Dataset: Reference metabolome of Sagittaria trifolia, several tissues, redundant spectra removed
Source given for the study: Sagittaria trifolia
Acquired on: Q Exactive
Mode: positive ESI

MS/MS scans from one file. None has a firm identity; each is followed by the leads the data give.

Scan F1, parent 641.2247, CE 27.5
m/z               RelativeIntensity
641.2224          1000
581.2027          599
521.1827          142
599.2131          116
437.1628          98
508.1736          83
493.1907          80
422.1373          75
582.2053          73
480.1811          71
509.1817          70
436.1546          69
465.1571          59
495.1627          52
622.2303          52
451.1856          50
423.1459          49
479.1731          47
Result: Ion C34H33N4O9+, likely [M+H]+ of C34H32N4O9; structure open.
Annotated peaks: 423.1459 C25H19N4O3+ | 436.1546 C28H22NO4+ | 451.1856 C25H27N2O6+ loss of C9H6N2O3 | 465.1571 C27H21N4O4+ loss of C7H12O5 | 479.1731 C28H23N4O4+ loss of C6H10O5 | 480.1811 C30H26NO5+ loss of C4H7N3O4 | 493.1907 C31H27NO5+• | 581.2027 C32H29N4O7+ loss of C2H4O2 | 599.2131 C32H31N4O8+ loss of C2H2O | 641.2224 C34H33N4O9+ (precursor)

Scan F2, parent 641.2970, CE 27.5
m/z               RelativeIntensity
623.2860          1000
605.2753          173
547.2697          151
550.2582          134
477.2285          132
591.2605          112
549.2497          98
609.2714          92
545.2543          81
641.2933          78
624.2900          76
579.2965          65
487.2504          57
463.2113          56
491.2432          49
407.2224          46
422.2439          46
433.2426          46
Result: Ion C36H41N4O7+, likely [M+H]+ of C36H40N4O7; structure open. Likely class: Tetrapyrroles and derivatives.
Annotated peaks: 422.2439 C25H32N3O3+ | 463.2113 C28H31O6+ loss of C8H10N4O | 487.2504 C32H31N4O+ loss of C4H10O6 | 491.2432 C30H35O6+ loss of C6H6N4O | 549.2497 C33H33N4O4+ loss of C3H8O3 | 579.2965 C35H39N4O4+ loss of CH2O3 | 591.2605 C35H35N4O5+ loss of CH6O2 | 605.2753 C36H37N4O5+ loss of 2 H2O | 609.2714 C35H37N4O6+ loss of CH4O | 623.2860 C36H39N4O6+ loss of H2O | 641.2933 C36H41N4O7+ (precursor)

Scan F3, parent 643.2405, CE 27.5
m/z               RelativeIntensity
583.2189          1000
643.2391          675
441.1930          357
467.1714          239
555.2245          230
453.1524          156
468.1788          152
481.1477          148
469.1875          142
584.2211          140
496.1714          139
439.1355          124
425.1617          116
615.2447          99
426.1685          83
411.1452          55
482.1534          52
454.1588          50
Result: Ion C34H35N4O9+, likely [M+H]+ of C34H34N4O9; structure open.
Annotated peaks: 425.1617 C25H21N4O3+ | 441.1930 C26H25N4O3+ | 453.1524 C23H23N3O7+• | 481.1477 C24H23N3O8+• | 496.1714 C25H26N3O8+ loss of C9H9NO | 555.2245 C31H31N4O6+ loss of C3H4O3 | 583.2189 C32H31N4O7+ loss of C2H4O2 | 615.2447 C33H35N4O8+ loss of CO | 643.2391 C34H35N4O9+ (precursor)

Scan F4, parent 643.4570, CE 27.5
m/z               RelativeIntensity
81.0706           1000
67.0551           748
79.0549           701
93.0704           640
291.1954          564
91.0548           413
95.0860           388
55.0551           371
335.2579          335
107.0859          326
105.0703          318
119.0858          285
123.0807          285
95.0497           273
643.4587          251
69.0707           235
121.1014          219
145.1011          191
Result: Tentative composition C39H63O7+.
Annotated peaks: 55.0551 C4H7+ | 67.0551 C5H7+ | 69.0707 C5H9+ | 79.0549 C6H7+ | 81.0706 C6H9+ | 91.0548 C7H7+ | 93.0704 C7H9+ | 95.0497 C6H7O+ | 95.0860 C7H11+ | 105.0703 C8H9+ | 107.0859 C8H11+ | 119.0858 C9H11+ | 121.1014 C9H13+ | 123.0807 C8H11O+ | 145.1011 C11H13+ | 291.1954 C18H27O3+ | 335.2579 C21H35O3+ | 643.4587 C39H63O7+ (precursor)

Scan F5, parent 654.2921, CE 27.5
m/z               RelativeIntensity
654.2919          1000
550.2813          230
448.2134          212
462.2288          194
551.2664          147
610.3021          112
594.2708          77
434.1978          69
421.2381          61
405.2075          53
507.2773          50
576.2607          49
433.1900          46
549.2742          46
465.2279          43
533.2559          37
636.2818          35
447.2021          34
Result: Ranked ion formulas (unconfirmed): C35H44NO11+, score 0.62. If C35H44NO11+: fragments: 636.2818 C35H42NO10+, 610.3021 C34H44NO9+, 594.2708 C33H40NO9+, 576.2607 C33H38NO8+, 551.2664 C32H39O8+, 550.2813 C32H40NO7+, 533.2559 C32H37O7+, 465.2279 C28H33O6+, 462.2288 C28H32NO5+, 448.2134 C27H30NO5+, 447.2021 C24H31O8+, 434.1978 C26H28NO5+, 421.2381 C27H33O4+, 405.2075 C26H29O4+. Precursor loses H2O to 636.2818, CO2 to 610.3021, C2H4O2 to 594.2708.

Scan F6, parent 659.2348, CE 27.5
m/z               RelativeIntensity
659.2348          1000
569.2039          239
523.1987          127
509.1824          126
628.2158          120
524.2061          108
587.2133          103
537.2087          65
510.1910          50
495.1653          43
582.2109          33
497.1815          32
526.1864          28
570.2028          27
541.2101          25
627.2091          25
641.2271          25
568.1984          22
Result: Ranked ion formulas (unconfirmed): C34H35N4O10+, score 0.27. Precursor loses CH4O to 627.2091, C6H10O5 to 497.1815.

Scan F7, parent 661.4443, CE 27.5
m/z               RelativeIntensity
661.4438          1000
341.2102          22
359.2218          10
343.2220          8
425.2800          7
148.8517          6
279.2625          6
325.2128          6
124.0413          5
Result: Tentative composition C40H62NaO6+.

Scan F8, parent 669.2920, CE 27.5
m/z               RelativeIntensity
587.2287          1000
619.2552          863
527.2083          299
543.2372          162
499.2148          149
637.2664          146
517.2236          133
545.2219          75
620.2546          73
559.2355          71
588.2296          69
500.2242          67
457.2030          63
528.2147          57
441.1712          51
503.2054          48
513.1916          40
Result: Tentative composition C37H41N4O8+. Likely class: Tetrapyrroles and derivatives.
Annotated peaks: 441.1712 C28H25O5+ | 499.2148 C34H29NO3+• | 500.2242 C34H30NO3+ loss of C3H11N3O5 | 513.1916 C31H29O7+ loss of C6H12N4O | 527.2083 C32H31O7+ loss of C5H10N4O | 528.2147 C30H30N3O6+ loss of C7H11NO2 | 559.2355 C34H31N4O4+ loss of C3H10O4 | 587.2287 C35H31N4O5+ loss of C2H10O3 | 619.2552 C36H35N4O6+ loss of CH6O2 | 637.2664 C36H37N4O7+ loss of CH4O

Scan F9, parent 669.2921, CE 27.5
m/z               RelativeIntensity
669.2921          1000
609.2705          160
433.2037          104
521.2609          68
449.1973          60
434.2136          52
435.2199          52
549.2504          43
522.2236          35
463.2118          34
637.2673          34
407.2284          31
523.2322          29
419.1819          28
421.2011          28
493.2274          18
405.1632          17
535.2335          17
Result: Tentative composition C37H41N4O8+.
Annotated peaks: 407.2284 C20H31N4O5+ | 419.1819 C21H27N2O7+ | 421.2011 C26H29O5+ | 433.2037 C28H25N4O+ | 463.2118 C28H31O6+ | 493.2274 C35H29N2O+ loss of C2H12N2O7 | 522.2236 C28H32N3O7+ loss of C9H9NO | 609.2705 C35H37N4O6+ loss of C2H4O2 | 637.2673 C36H37N4O7+ loss of CH4O | 669.2921 C37H41N4O8+ (precursor)

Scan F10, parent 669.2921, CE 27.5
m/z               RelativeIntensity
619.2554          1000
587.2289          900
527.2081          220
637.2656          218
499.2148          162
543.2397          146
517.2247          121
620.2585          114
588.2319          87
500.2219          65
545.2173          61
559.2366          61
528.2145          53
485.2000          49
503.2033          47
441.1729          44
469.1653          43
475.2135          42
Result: Tentative composition C37H41N4O8+. Likely class: Tetrapyrroles and derivatives.
Annotated peaks: 469.1653 C29H25O6+ | 499.2148 C34H29NO3+• | 500.2219 C34H30NO3+ loss of C3H11N3O5 | 517.2247 C32H29N4O3+ loss of C5H12O5 | 527.2081 C32H31O7+ loss of C5H10N4O | 528.2145 C30H30N3O6+ loss of C7H11NO2 | 545.2173 C32H33O8+ loss of C5H8N4 | 587.2289 C35H31N4O5+ loss of C2H10O3 | 619.2554 C36H35N4O6+ loss of CH6O2 | 637.2656 C36H37N4O7+ loss of CH4O

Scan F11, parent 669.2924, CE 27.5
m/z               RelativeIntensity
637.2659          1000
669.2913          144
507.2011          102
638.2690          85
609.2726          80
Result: Ranked ion formulas (unconfirmed): C37H41N4O8+, score 0.11. Precursor loses CH4O to 637.2659.

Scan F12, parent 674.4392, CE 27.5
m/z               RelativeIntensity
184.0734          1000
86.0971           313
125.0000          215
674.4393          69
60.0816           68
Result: Tentative composition C35H65NO9P+. Likely class: Glycerophospholipids.
Annotated peaks: 60.0816 C3H10N+ | 86.0971 C5H12N+ | 125.0000 C2H6O4P+ | 184.0734 C5H15NO4P+ | 674.4393 C35H65NO9P+ (precursor)

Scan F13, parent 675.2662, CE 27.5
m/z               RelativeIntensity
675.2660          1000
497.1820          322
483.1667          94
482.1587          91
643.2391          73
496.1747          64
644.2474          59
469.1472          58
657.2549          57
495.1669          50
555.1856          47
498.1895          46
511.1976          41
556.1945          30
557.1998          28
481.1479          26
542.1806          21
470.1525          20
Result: Ranked ion formulas (unconfirmed): C35H39N4O10+, score 0.30. Precursor loses H2O to 657.2549.

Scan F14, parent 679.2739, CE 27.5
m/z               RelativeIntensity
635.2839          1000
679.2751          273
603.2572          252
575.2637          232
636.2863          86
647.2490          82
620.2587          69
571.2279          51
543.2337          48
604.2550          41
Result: Tentative composition C36H40N4NaO8+.
Annotated peaks: 603.2572 C34H36N4NaO5+ loss of C2H4O3 | 635.2839 C35H40N4NaO6+ loss of CO2 | 647.2490 C35H36N4NaO7+ loss of CH4O | 679.2751 C36H40N4NaO8+ (precursor)
Structure candidates for C36H40N4O8 [M+Na]+, most likely first: Cc1c2[nH]c(c1CCC(=O)O)C=c1[nH]c(c(CCC(=O)O)c1C)=Cc1[nH]c(c(CCC(=O)O)c1C)C=c1[nH]c(c(CCC(=O)O)c1C)=C2: 8% | CCc1c(C)c2cc3[nH]c(cc4nc(c(CC(=O)OC)c5nc(cc1[nH]2)C(C)=C5C(=O)OC)C(CCC(=O)OC)C4C)c(C)c3C(=O)O: 4% | other: 88%

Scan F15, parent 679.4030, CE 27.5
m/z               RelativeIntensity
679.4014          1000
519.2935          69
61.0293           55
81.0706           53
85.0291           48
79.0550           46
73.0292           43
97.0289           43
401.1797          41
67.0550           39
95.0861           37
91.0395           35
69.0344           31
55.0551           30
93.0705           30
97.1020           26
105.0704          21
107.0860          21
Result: Fragments with one fitting formula: 107.0860 C8H11+, 105.0704 C8H9+, 97.0289 C5H5O2+, 95.0861 C7H11+, 93.0705 C7H9+, 91.0395 C3H7O3+.

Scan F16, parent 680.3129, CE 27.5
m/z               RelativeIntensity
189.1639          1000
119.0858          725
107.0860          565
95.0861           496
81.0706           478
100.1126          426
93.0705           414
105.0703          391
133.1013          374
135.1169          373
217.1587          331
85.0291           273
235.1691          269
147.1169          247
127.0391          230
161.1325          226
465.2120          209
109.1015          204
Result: Ranked ion formulas (unconfirmed): C30H50NO16+, score 0.83. If C30H50NO16+: assigned ions: 235.1691 C15H23O2+, 217.1587 C15H21O+, 189.1639 C14H21+, 161.1325 C12H17+, 147.1169 C11H15+, 135.1169 C10H15+, 133.1013 C10H13+, 127.0391 C6H7O3+, 119.0858 C9H11+, 109.1015 C8H13+, 107.0860 C8H11+, 105.0703 C8H9+, 95.0861 C7H11+, 93.0705 C7H9+, 85.0291 C4H5O2+, 81.0706 C6H9+.

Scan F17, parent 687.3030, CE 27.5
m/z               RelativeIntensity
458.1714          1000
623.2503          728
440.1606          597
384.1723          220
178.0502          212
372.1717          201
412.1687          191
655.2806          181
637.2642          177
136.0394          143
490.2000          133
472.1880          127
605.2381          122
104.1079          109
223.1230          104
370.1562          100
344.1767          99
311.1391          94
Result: Tentative composition C37H43N4O9+. This spectrum alone may not be enough to confirm it.
Annotated peaks: 104.1079 C5H14NO+ | 136.0394 C7H6NO2+ | 178.0502 C9H8NO3+ | 223.1230 C15H15N2+ | 311.1391 C18H19N2O3+ | 344.1767 C22H22N3O+ | 370.1562 C23H20N3O2+ | 372.1717 C23H22N3O2+ | 412.1687 C27H24O4+• | 440.1606 C26H22N3O4+ | 458.1714 C26H24N3O5+ | 472.1880 C27H26N3O5+ | 605.2381 C32H35N3O9+• | 623.2503 C35H35N4O7+ loss of C2H8O2

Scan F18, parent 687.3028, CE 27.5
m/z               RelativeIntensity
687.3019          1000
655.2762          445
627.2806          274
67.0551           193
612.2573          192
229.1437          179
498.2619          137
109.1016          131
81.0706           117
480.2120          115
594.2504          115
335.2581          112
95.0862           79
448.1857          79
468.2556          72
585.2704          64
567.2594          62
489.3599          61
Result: Precursor loses CH4O to 655.2762. Fragments with one fitting formula: 109.1016 C8H13+.

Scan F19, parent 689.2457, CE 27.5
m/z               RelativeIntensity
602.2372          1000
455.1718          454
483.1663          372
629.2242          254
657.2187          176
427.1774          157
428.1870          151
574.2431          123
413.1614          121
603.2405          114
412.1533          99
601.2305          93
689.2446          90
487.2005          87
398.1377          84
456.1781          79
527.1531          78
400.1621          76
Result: Tentative composition C35H37N4O11+.
Annotated peaks: 400.1621 C18H26NO9+ | 427.1774 C25H23N4O3+ | 601.2305 C32H33N4O8+ loss of C3H4O3 | 629.2242 C33H33N4O9+ loss of C2H4O2 | 657.2187 C34H33N4O10+ loss of CH4O | 689.2446 C35H37N4O11+ (precursor)

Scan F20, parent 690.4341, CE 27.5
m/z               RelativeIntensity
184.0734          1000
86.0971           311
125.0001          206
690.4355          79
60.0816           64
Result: Ranked ion formulas (unconfirmed): C35H65NO10P+, score 0.78. If right, neutral C35H64NO10P, [M+H]+. If C35H65NO10P+: main product ions: 184.0734 C5H15NO4P+, 125.0001 C2H6O4P+, 86.0971 C5H12N+, 60.0816 C3H10N+.

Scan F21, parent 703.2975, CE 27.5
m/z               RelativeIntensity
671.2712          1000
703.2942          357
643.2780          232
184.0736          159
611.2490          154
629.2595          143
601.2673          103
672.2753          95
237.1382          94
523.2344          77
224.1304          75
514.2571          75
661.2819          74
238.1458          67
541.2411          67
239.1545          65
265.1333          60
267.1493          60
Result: Tentative composition C37H43N4O10+.
Annotated peaks: 184.0736 C9H12O4+• | 237.1382 C16H17N2+ | 239.1545 C16H19N2+ | 265.1333 C17H17N2O+ | 267.1493 C17H19N2O+ | 523.2344 C31H31N4O4+ loss of C6H12O6 | 601.2673 C33H37N4O7+ loss of C4H6O3 | 629.2595 C34H37N4O8+ loss of C3H6O2 | 643.2780 C35H39N4O8+ loss of C2H4O2 | 671.2712 C36H39N4O9+ loss of CH4O | 703.2942 C37H43N4O10+ (precursor)

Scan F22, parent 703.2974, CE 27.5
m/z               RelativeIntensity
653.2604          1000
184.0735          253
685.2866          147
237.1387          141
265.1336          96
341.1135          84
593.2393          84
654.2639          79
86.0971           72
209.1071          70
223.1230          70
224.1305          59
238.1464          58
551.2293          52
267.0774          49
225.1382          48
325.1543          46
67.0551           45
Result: Ion C37H43N4O10+, likely [M+H]+ of C37H42N4O10; structure open.
Annotated peaks: 67.0551 C5H7+ | 86.0971 C5H12N+ | 184.0735 C9H12O4+• | 209.1071 C14H13N2+ | 223.1230 C15H15N2+ | 225.1382 C15H17N2+ | 237.1387 C16H17N2+ | 265.1336 C17H17N2O+ | 267.0774 C15H11N2O3+ | 325.1543 C19H21N2O3+ | 341.1135 C18H17N2O5+ | 653.2604 C36H37N4O8+ loss of CH6O2 | 685.2866 C37H41N4O9+ loss of H2O
Structure candidates for C37H42N4O10 [M+H]+, most likely first: CCC1c2cc3[nH]c(c(C(=O)C(=O)OC)c4nc(cc5[nH]c(cc(n2)C1C)c(C(C)=O)c5C)C(C)(O)C4(O)CCC(=O)OC)c(C(=O)OC)c3C: 15% | CCC1(O)c2cc3[nH]c(c(C(=O)C(=O)OC)c4nc(cc5[nH]c(cc(n2)C1(C)O)c(C(C)=O)c5C)C(C)C4CCC(=O)OC)c(C(=O)OC)c3C: 10% | other: 75%

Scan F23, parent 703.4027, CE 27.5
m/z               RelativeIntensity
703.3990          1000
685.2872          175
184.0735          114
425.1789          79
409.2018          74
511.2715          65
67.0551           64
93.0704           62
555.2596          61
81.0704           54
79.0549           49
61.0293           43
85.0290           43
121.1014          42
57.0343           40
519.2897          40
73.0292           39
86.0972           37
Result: Fragments with one fitting formula: 121.1014 C9H13+, 93.0704 C7H9+, 85.0290 C4H5O2+, 81.0704 C6H9+, 79.0549 C6H7+.

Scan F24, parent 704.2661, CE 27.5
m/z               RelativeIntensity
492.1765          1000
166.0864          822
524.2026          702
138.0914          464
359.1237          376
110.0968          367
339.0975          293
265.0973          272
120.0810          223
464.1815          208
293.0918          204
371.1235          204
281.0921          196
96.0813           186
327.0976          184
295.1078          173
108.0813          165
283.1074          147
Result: Precursor loses C6H12O6 to 524.2026. Fragments with one fitting formula: 138.0914 C8H12NO+, 120.0810 C8H10N+, 110.0968 C7H12N+, 108.0813 C7H10N+, 96.0813 C6H10N+. Possible markers: 120.0810 (phenylalanine immonium).

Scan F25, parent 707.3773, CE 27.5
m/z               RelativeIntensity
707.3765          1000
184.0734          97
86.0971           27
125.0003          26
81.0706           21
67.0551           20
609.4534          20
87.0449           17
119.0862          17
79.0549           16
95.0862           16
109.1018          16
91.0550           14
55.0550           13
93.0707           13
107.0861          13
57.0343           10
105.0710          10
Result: Fragments with one fitting formula: 119.0862 C9H11+, 109.1018 C8H13+, 107.0861 C8H11+.
